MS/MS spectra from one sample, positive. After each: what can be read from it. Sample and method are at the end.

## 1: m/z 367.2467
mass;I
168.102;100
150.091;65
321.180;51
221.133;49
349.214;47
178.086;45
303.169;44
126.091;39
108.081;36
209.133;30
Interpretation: Ion formula C21H35O5+; adduct and structure open. A better scan would help confirm this. Much of the strong signal is not assigned to this ion. Elutes at 3.7 min.

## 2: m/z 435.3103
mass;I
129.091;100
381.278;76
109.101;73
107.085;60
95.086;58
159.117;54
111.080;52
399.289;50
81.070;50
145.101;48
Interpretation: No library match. Formula: undetermined. Mass differences fit 2 H2O to 399.289, 3 H2O to 381.278. By mass alone: 159.117 C12H15+, 145.101 C11H13+, 129.091 C7H13O2+, 111.080 C7H11O+, 109.101 C8H13+, 107.085 C8H11+, 95.086 C7H11+, 81.070 C6H9+. Elutes at 3.6 min.

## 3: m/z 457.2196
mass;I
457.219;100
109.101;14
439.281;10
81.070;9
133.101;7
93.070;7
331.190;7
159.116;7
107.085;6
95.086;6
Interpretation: Tentative composition C24H34NaO7+. Elutes at 3.6 min.
Fragment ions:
- 457.219 C24H34NaO7+ precursor
- 331.190 C20H27O4+
- 159.116 C12H15+
- 133.101 C10H13+
- 109.101 C8H13+
- 107.085 C8H11+
- 95.086 C7H11+
- 93.070 C7H9+
- 81.070 C6H9+

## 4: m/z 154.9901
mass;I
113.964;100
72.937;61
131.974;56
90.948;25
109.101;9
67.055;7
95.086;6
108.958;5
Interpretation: Likely inorganic or metal-containing ion. Elutes at 3.5 min.

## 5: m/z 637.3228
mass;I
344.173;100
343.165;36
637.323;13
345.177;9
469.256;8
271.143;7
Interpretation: Tentative composition C34H45N4O8+. This ion alone may not settle the call. Elutes at 3.6 min.
Fragment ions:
- 637.323 C34H45N4O8+ precursor
- 344.173 C19H24N2O4+•
- 343.165 C19H23N2O4+
- 271.143 C16H19N2O2+

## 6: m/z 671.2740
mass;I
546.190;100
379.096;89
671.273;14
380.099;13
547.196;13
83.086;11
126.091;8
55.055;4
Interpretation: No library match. Ranked ion formulas (unconfirmed): C41H39N2O7+, score 0.12. By mass alone: 126.091 C7H12NO+, 83.086 C6H11+. Elutes at 3.5 min.

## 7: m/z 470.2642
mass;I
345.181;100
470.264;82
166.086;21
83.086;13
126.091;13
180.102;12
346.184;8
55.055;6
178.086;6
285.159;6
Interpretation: Tentative composition C26H36N3O5+. Possibly formed in the source. Elutes at 3.7 min.
Fragment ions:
- 470.264 C26H36N3O5+ precursor
- 345.181 C19H25N2O4+
- 285.159 C17H21N2O2+
- 180.102 C10H14NO2+
- 178.086 C10H12NO2+
- 166.086 C9H12NO2+
- 126.091 C7H12NO+
- 83.086 C6H11+
- 55.055 C4H7+

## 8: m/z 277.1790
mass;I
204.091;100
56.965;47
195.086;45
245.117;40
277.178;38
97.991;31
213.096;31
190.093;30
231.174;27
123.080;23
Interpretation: Ion formula C17H25O3+; adduct and structure open. A better scan would help confirm this. Much of the strong signal is not assigned to this ion. Elutes at 3.8 min.

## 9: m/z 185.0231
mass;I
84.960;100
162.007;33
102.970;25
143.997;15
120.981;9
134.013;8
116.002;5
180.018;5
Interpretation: Likely calcium adduct ion: CaC5H9N2O3+. Elutes at 3.6 min.

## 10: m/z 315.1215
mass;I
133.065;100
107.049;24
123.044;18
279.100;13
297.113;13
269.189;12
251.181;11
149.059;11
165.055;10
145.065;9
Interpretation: [M+H]+ of C18H18O5; a weak lead is 6-Hydroxyenterolactone, O=C1OCC(Cc2cccc(O)c2)C1Cc1cc(O)ccc1O or something close to it. Likely class: Furanoid lignans. Elutes at 3.6 min.
Possible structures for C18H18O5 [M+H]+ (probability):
- 5-Hydroxyenterolactone, O=C1OCC(Cc2cccc(O)c2)C1Cc1cc(O)cc(O)c1, p=26%
- 4'-Hydroxyenterolactone, O=C1OCC(Cc2ccc(O)c(O)c2)C1Cc1cccc(O)c1, p=10%
- 4-Hydroxyenterolactone, O=C1OCC(Cc2cccc(O)c2)C1Cc1ccc(O)c(O)c1, p=8%
- 6'-Hydroxyenterolactone, O=C1OCC(Cc2cc(O)ccc2O)C1Cc1cccc(O)c1, p=4%
- 6-Hydroxyenterolactone, O=C1OCC(Cc2cccc(O)c2)C1Cc1cc(O)ccc1O, p=4%
- other, p=48%
Fragment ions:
- 297.113 C18H17O4+ (H2O lost)
- 165.055 C9H9O3+
- 149.059 C9H9O2+
- 145.065 C10H9O+
- 133.065 C9H9O+
- 123.044 C7H7O2+
- 107.049 C7H7O+

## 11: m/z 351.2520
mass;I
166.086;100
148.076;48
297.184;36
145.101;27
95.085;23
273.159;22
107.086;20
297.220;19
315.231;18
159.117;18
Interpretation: C21H35O4+; most likely C21H34O4 as [M+H]+. No structure assigned. Elutes at 3.5 min.

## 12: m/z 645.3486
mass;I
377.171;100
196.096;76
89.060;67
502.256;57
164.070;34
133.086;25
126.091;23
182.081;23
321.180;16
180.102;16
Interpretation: C33H49N4O9+; most likely C33H48N4O9 as [M+H]+. No structure assigned. A better scan would help confirm this. Elutes at 3.8 min.
Fragment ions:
- 377.171 C19H25N2O6+
- 321.180 C17H25N2O4+
- 196.096 C10H14NO3+
- 182.081 C9H12NO3+
- 180.102 C10H14NO2+
- 164.070 C9H10NO2+
- 126.091 C7H12NO+

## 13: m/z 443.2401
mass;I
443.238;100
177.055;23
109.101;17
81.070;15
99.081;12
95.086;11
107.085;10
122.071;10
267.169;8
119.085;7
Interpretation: C24H36NaO6+; most likely C24H36O6 as [M+Na]+. No structure assigned. Elutes at 3.6 min.
Fragment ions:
- 443.238 C24H36NaO6+ precursor
- 177.055 C10H9O3+
- 119.085 C9H11+
- 109.101 C8H13+
- 107.085 C8H11+
- 99.081 C6H11O+
- 95.086 C7H11+
- 81.070 C6H9+

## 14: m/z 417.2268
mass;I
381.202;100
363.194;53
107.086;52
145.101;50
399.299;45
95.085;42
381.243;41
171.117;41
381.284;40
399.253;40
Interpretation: Ion formula C24H33O6+; adduct and structure open. Elutes at 3.6 min.
Fragment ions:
- 363.194 C24H27O3+ (3 H2O lost)
- 171.117 C13H15+
- 145.101 C11H13+
- 107.086 C8H11+
- 95.085 C7H11+

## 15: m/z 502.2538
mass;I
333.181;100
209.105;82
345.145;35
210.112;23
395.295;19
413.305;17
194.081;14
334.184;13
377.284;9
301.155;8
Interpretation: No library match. Ranked ion formulas (unconfirmed): C26H36N3O7+, score 0.15. Elutes at 3.8 min.

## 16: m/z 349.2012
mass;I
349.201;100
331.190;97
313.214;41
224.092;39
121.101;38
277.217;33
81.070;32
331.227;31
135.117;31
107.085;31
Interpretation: C20H29O5+; most likely C20H28O5 as [M+H]+. No structure assigned. Elutes at 3.5 min.
Fragment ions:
- 349.201 C20H29O5+ precursor
- 331.190 C20H27O4+ (H2O lost)
- 277.217 C18H29O2+ (C2O3 lost)
- 135.117 C10H15+
- 121.101 C9H13+
- 107.085 C8H11+
- 81.070 C6H9+

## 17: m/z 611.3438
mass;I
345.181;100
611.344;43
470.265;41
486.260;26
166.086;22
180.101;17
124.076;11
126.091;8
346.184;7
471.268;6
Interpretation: C33H47N4O7+; most likely C33H46N4O7 as [M+H]+. No structure assigned. Elutes at 3.5 min.
Possible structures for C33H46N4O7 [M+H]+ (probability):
- CCC1C(C=C2NC(Cc3[nH]c(CC4NC(=O)C(C(C)O)=C4C)c(C)c3CCC(=O)O)=C(CCC(=O)O)C2C)NC(=O)C1C, p=9%
- CCC1C(CC2=NC(Cc3[nH]c(CC4NC(=O)C(CCO)=C4C)c(C)c3CCC(=O)O)C(CCC(=O)O)=C2C)NC(=O)C1C (in silico), p=7%
- CCC1=C(C)C(Cc2[nH]c(Cc3[nH]c(CC4NC(=O)C(C)C4CCO)c(C)c3CCC(=O)O)c(CCC(=O)O)c2C)NC1=O (in silico), p=4%
- other, p=80%
Fragment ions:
- 611.344 C33H47N4O7+ precursor
- 486.260 C26H36N3O6+
- 470.265 C26H36N3O5+
- 345.181 C19H25N2O4+
- 180.101 C10H14NO2+
- 166.086 C9H12NO2+
- 126.091 C7H12NO+
- 124.076 C7H10NO+

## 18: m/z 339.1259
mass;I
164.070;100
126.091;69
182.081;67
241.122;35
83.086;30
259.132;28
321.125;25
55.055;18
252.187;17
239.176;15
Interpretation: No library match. Formula: undetermined. By mass alone: 126.091 C7H12NO+, 83.086 C6H11+, 55.055 C4H7+. Elutes at 3.5 min.

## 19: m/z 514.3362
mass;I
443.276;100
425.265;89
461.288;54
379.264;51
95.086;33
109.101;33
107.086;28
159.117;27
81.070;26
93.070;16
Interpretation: C27H48NO8+; most likely C27H44O8 as [M+NH4]+. No structure assigned. Elutes at 3.8 min.
Fragment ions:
- 461.288 C27H41O6+ (2 H2O + NH3 lost)
- 379.264 C26H35O2+
- 159.117 C12H15+
- 109.101 C8H13+
- 107.086 C8H11+
- 95.086 C7H11+
- 93.070 C7H9+
- 81.070 C6H9+

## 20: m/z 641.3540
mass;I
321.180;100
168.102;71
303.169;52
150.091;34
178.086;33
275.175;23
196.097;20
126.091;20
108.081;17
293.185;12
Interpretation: Tentative composition C34H49N4O8+. This ion alone may not settle the call. Elutes at 3.7 min.
Fragment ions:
- 321.180 C17H25N2O4+
- 303.169 C17H23N2O3+
- 293.185 C16H25N2O3+
- 275.175 C16H23N2O2+
- 196.097 C10H14NO3+
- 178.086 C10H12NO2+
- 168.102 C9H14NO2+
- 150.091 C9H12NO+
- 126.091 C7H12NO+
- 108.081 C7H10N+

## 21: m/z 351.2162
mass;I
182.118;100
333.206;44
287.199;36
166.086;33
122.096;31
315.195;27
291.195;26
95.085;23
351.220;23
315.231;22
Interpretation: C20H31O5+; most likely C20H30O5 as [M+H]+. No structure assigned. Elutes at 3.7 min.
Fragment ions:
- 351.220 C20H31O5+ precursor
- 333.206 C20H29O4+ (H2O lost)
- 315.195 C20H27O3+ (2 H2O lost)
- 291.195 C18H27O3+ (C2H4O2 lost)
- 287.199 C19H27O2+ (CH2O2 + H2O lost)
- 95.085 C7H11+

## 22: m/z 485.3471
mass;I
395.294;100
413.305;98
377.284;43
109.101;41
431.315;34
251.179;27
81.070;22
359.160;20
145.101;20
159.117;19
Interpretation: Tentative composition C27H49O7+. Elutes at 3.8 min.
Fragment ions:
- 431.315 C27H43O4+ (3 H2O lost)
- 413.305 C27H41O3+ (H8O4 lost)
- 395.294 C27H39O2+ (H10O5 lost)
- 251.179 C19H23+
- 159.117 C12H15+
- 145.101 C11H13+
- 109.101 C8H13+
- 81.070 C6H9+

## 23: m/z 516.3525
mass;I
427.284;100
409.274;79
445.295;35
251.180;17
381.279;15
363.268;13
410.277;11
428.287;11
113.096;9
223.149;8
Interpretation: C27H50NO8+; most likely C27H46O8 as [M+NH4]+. No structure assigned. Elutes at 3.5 min.
Fragment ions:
- 445.295 C27H41O5+ (H9NO3 lost)
- 427.284 C27H39O4+ (H11NO4 lost)
- 381.279 C26H37O2+
- 251.180 C19H23+
- 223.149 C17H19+
- 113.096 C7H13O+

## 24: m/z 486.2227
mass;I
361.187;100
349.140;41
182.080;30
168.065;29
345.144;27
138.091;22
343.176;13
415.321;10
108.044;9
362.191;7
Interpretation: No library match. Ranked ion formulas (unconfirmed): C25H32N3O7+, score 0.34. By mass alone: 168.065 C8H10NO3+, 138.091 C8H12NO+, 108.044 C6H6NO+. Elutes at 3.6 min.

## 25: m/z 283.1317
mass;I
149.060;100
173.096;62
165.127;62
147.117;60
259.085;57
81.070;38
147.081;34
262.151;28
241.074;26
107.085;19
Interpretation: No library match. Ranked ion formulas (unconfirmed): C18H19O3+, score 0.16; C13H20ClN4O+, score 0.15. By mass alone: 165.127 C11H17O+, 147.117 C11H15+, 81.070 C6H9+. Elutes at 3.6 min.

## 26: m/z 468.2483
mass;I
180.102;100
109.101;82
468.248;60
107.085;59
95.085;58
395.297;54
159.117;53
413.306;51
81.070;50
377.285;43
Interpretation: Tentative composition C26H34N3O5+. A better scan would help confirm this. Elutes at 3.8 min.
Fragment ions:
- 468.248 C26H34N3O5+ precursor
- 180.102 C10H14NO2+
- 159.117 C12H15+
- 109.101 C8H13+
- 107.085 C8H11+
- 95.085 C7H11+
- 81.070 C6H9+

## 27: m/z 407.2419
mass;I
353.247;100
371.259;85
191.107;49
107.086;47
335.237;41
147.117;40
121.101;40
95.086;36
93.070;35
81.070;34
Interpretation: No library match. Formula: undetermined. By mass alone: 147.117 C11H15+, 121.101 C9H13+, 107.086 C8H11+, 95.086 C7H11+, 93.070 C7H9+, 81.070 C6H9+. Elutes at 3.8 min.

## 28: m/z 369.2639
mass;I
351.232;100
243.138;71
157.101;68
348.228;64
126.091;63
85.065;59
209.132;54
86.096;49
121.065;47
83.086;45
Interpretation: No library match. Formula: undetermined. By mass alone: 157.101 C12H13+, 126.091 C7H12NO+, 121.065 C8H9O+, 86.096 C5H12N+, 85.065 C5H9O+, 83.086 C6H11+. Elutes at 3.7 min.

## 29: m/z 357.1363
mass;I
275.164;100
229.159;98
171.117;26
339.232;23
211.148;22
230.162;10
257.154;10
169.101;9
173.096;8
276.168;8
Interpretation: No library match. Ranked ion formulas (unconfirmed): C17H25O6S+, score 0.66. The first would be C17H24O6S as [M+H]+. Under C17H25O6S+: fragment formulas: 275.164 C17H23O3+, 257.154 C17H21O2+, 229.159 C16H21O+, 211.148 C16H19+, 173.096 C12H13O+, 171.117 C13H15+, 169.101 C13H13+. Elutes at 3.6 min.

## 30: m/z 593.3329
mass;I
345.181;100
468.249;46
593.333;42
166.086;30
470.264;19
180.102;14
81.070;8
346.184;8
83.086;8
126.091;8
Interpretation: Tentatively Urobilinogen, CCC1=C(C)C(Cc2[nH]c(Cc3[nH]c(CC4NC(=O)C(C)=C4CC)c(C)c3CCC(=O)O)c(CCC(=O)O)c2C)NC1=O (C33H44N4O6, [M+H]+). Likely class: Tetrapyrroles and derivatives. Elutes at 3.8 min.
Possible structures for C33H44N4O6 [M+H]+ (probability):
- Urobilinogen, CCC1=C(C)C(Cc2[nH]c(Cc3[nH]c(CC4NC(=O)C(C)=C4CC)c(C)c3CCC(=O)O)c(CCC(=O)O)c2C)NC1=O, p=54%
- other, p=46%
Fragment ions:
- 593.333 C33H45N4O6+ precursor
- 470.264 C26H36N3O5+
- 468.249 C26H34N3O5+
- 345.181 C19H25N2O4+
- 180.102 C10H14NO2+
- 166.086 C9H12NO2+
- 126.091 C7H12NO+
- 83.086 C6H11+
- 81.070 C6H9+

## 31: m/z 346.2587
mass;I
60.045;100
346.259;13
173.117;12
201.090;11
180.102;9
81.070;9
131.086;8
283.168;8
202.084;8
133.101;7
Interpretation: Tentative composition C18H36NO5+. Elutes at 3.8 min.
Fragment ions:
- 346.259 C18H36NO5+ precursor
- 180.102 C10H14NO2+
- 173.117 C9H17O3+
- 133.101 C10H13+
- 131.086 C10H11+
- 81.070 C6H9+
- 60.045 C2H6NO+

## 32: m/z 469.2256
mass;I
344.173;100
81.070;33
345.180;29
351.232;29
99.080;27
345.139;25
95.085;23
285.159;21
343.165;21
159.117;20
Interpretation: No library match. Formula: undetermined. By mass alone: 159.117 C12H15+, 99.080 C6H11O+, 95.085 C7H11+, 81.070 C6H9+. Elutes at 3.6 min.

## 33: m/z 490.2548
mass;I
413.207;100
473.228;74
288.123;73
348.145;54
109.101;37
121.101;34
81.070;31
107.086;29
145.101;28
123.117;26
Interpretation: C25H36N3O7+; most likely C25H32N2O7 as [M+NH4]+. No structure assigned. Elutes at 3.8 min.
Fragment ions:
- 473.228 C25H33N2O7+ (NH3 lost)
- 413.207 C23H29N2O5+ (C2H7NO2 lost)
- 348.145 C18H22NO6+
- 288.123 C16H18NO4+
- 145.101 C11H13+
- 123.117 C9H15+
- 121.101 C9H13+
- 109.101 C8H13+
- 107.086 C8H11+
- 81.070 C6H9+

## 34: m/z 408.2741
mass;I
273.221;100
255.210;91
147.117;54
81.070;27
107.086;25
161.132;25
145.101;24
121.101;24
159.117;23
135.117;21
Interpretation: C23H38NO5+; most likely C23H34O5 as [M+NH4]+. No structure assigned. Elutes at 3.6 min.
Fragment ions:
- 273.221 C19H29O+
- 255.210 C19H27+
- 161.132 C12H17+
- 159.117 C12H15+
- 147.117 C11H15+
- 145.101 C11H13+
- 135.117 C10H15+
- 121.101 C9H13+
- 107.086 C8H11+
- 81.070 C6H9+

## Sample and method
Organism: Rattus norvegicus
Acquired on: maXis
This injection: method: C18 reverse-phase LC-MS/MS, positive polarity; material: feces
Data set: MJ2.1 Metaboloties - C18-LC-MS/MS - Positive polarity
